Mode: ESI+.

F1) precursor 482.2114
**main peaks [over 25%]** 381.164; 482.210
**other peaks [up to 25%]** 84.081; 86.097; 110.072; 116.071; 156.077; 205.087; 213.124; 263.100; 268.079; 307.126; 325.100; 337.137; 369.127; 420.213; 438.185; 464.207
Best ion formula, uncertain: C20H33N3NaO9+. Estimated probability 0.57. RT 4.1 min.
Assigned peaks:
84.081 = C5H10N+
86.097 = C5H12N+
110.072 = C5H8N3+
116.071 = C5H10NO2+
156.077 = C6H10N3O2+
205.087 = C12H13O3+
213.124 = C10H17N2O3+
263.100 = C11H16N2NaO4+
307.126 = C13H20N2NaO5+
325.100 = C12H18N2NaO7+
337.137 = C14H22N2NaO6+
369.127 = C14H22N2NaO8+
381.164 = C16H26N2NaO7+
420.213 = C19H31N3NaO6+ loss of CH2O3
438.185 = C18H29N3NaO8+ loss of C2H4O
482.210 = C20H33N3NaO9+ (precursor)

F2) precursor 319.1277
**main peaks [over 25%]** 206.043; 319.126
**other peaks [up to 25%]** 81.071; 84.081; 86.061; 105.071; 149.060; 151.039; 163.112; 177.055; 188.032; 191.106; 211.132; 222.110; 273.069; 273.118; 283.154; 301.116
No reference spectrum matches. No confident formula. Low-mass fragments fit 105.071 C8H9+, 86.061 C4H8NO+, 84.081 C5H10N+, 81.071 C6H9+. Commonly read as 84.081 (lysine or pipecolate immonium), though other structures fit. RT 4.1 min.

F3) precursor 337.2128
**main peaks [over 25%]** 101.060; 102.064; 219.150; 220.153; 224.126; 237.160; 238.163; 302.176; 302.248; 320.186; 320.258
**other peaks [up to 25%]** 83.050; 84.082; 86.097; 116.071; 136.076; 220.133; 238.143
Best ion formula, uncertain: C18H29N2O4+. Estimated probability 0.55. RT 4.2 min.
Assigned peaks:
83.050 = C5H7O+
84.082 = C5H10N+
86.097 = C5H12N+
101.060 = C5H9O2+
116.071 = C5H10NO2+
136.076 = C8H10NO+
219.150 = C13H19N2O+
220.133 = C13H18NO2+
237.160 = C13H21N2O2+
238.143 = C13H20NO3+ loss of C5H9NO
302.176 = C18H24NO3+ loss of H2O + NH3
320.186 = C18H26NO4+ loss of NH3
Structure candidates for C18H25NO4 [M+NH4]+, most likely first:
Asperumine, CC=C(C)C(=O)OCC1=CCN2CCC(OC(=O)C(C)=CC)C12 14%
something else 86%

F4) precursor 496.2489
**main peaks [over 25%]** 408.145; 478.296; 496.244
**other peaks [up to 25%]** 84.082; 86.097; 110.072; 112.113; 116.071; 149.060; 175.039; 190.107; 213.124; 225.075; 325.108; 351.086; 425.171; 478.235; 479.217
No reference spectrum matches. No confident formula. Low-mass fragments fit 116.071 C5H10NO2+, 112.113 C7H14N+, 86.097 C5H12N+, 84.082 C5H10N+. Commonly read as 86.097 (leucine or isoleucine immonium), though other structures fit. RT 4.1 min.

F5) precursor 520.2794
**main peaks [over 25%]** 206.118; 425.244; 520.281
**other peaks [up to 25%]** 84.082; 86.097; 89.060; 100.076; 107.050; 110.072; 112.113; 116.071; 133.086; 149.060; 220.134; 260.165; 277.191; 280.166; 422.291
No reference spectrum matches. No confident formula. Low-mass fragments fit 133.086 C6H13O3+, 112.113 C7H14N+, 107.050 C7H7O+, 89.060 C4H9O2+, 86.097 C5H12N+. RT 4.2 min.

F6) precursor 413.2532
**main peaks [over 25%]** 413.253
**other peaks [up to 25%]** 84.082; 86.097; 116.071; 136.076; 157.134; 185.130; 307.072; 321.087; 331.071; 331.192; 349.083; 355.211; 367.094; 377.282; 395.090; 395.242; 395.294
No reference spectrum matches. No confident formula. Low-mass fragments fit 157.134 C8H17N2O+, 136.076 C8H10NO+, 116.071 C5H10NO2+, 86.097 C5H12N+, 84.082 C5H10N+. Commonly read as 86.097 (leucine or isoleucine immonium), 84.082 (lysine or pipecolate immonium), though other structures fit. RT 4.2 min.

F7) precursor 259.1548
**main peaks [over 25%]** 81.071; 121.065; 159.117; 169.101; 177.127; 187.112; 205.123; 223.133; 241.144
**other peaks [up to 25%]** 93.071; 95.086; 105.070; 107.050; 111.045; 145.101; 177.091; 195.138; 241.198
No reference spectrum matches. No confident formula. Losses from the precursor: H2O to 241.144, 3 H2O to 205.123, CH2O2 + H2O to 195.138. Low-mass fragments fit 111.045 C6H7O2+, 95.086 C7H11+, 93.071 C7H9+, 81.071 C6H9+. RT 4.2 min.

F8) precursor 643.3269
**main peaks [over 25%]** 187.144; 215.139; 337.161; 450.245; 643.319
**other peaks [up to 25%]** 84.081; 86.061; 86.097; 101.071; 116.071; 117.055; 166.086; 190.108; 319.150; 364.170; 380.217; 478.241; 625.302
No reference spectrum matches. No confident formula. Low-mass fragments fit 117.055 C5H9O3+, 116.071 C5H10NO2+, 101.071 C4H9N2O+, 86.097 C5H12N+, 86.061 C4H8NO+, 84.081 C5H10N+. Commonly read as 86.097 (leucine or isoleucine immonium), though other structures fit. RT 4.2 min.

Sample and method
Species: Mus musculus
Acquired on: Q Exactive
Study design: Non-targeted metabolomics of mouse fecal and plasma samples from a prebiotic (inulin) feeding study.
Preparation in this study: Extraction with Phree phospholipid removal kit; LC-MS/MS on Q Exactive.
Material: feces
Extract: Phree phospholipid removal kit
Treatment: inulin prebiotic
Dataset: Plasma and Fecal Samples
